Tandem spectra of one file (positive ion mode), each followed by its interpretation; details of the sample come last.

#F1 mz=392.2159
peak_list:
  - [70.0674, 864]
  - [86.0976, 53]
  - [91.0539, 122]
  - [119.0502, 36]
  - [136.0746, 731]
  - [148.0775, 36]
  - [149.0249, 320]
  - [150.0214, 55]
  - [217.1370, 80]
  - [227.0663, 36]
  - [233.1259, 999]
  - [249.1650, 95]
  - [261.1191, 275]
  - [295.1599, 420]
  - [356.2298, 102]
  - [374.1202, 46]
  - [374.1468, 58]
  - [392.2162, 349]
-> Low-mass fragments fit 91.0539 C7H7+, 86.0976 C5H12N+. Eluted at 9.4 min.

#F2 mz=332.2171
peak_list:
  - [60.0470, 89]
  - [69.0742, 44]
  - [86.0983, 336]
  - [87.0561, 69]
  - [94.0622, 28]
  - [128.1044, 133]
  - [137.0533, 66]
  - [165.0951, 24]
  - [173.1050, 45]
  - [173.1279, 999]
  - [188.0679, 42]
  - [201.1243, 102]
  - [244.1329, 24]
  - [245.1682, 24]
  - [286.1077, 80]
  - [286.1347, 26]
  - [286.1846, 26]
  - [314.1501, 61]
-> Ion formula probably C15H30N3O5+. The call may need more than this one scan. Eluted at 9.4 min.
Peak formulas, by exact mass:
201.1243: C9H17N2O3+
173.1279: C8H17N2O2+
87.0561: C3H7N2O+

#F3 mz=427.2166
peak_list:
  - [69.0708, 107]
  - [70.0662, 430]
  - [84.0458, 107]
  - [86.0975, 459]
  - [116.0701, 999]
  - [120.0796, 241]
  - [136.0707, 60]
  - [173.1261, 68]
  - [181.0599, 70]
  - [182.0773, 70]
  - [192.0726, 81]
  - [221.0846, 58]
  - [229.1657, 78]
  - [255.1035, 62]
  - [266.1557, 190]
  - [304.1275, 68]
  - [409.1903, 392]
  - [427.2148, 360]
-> Low-mass fragments fit 116.0701 C5H10NO2+, 86.0975 C5H12N+, 70.0662 C4H8N+, 69.0708 C5H9+. Eluted at 9.4 min.

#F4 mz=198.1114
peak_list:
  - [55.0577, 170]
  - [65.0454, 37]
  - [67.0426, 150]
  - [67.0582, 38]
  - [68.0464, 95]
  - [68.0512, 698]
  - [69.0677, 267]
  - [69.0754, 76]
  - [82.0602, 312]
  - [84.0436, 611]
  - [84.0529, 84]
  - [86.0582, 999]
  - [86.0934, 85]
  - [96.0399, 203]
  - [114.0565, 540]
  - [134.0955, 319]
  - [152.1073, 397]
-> Composition C10H16NO3+; not identified further. This scan alone may not settle the call. Much of the strong signal is not assigned to this ion. Eluted at 9.4 min.

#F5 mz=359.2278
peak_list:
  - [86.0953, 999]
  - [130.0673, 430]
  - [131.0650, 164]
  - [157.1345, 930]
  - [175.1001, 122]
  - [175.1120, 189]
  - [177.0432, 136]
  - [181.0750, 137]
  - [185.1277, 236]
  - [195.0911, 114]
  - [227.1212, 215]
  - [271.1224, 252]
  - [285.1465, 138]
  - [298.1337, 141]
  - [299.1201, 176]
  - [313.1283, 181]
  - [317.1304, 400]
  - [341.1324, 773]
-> Ion formula probably C16H31N4O5+. Eluted at 9.4 min.

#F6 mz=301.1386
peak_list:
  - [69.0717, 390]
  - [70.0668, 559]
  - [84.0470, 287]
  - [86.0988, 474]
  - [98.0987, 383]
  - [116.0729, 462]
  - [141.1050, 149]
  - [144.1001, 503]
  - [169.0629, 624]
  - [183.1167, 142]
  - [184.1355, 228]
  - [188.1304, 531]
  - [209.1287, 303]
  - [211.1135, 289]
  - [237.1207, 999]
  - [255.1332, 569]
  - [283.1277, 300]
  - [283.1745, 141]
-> Mass differences fit H2O to 283.1277, CH2O2 to 255.1332. Eluted at 9.4 min.

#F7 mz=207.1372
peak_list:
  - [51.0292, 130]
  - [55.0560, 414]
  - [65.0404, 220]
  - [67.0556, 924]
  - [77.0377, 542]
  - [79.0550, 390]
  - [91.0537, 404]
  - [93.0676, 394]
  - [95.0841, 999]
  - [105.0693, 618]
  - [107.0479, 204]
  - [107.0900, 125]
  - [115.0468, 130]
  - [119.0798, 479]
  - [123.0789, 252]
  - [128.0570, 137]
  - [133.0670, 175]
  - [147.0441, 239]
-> Composition C13H19O2+; not identified further. This scan alone may not settle the call. Eluted at 9.4 min.

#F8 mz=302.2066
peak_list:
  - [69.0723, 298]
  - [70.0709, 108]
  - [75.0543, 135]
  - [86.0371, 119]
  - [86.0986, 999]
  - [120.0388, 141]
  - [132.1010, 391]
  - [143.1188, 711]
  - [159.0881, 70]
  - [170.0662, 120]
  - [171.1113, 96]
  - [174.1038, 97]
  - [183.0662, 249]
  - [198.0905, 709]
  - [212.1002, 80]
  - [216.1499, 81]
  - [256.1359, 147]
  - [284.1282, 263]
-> Likely formula C14H27N3O4 ([M+H]+, ion C14H28N3O4+). Eluted at 9.4 min.

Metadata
Source given for the study: vinegar
Acquired on: Agilent 5977B,  TripleTOF5600
This injection: material: commercial vinegar
Dataset: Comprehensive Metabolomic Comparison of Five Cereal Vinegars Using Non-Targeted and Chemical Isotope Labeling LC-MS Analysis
Tags: GC-MS, LC-MS
